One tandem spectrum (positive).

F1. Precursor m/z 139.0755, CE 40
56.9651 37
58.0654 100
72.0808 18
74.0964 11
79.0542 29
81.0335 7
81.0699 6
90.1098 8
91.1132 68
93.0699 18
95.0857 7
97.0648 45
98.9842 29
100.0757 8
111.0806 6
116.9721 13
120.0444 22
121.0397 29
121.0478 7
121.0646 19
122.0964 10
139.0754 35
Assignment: Best ion formula, uncertain: C8H11O2+. Much of the strong signal is not assigned to this ion. The spectrum may be mixed. RT = 4.5 min

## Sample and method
Organism: Caenorhabditis elegans
Sample metadata: extract: Unfractionated; treatment: heat shock; method: positive mode
Project: Heatshock response of C. elegans using IROA (II)
Accession: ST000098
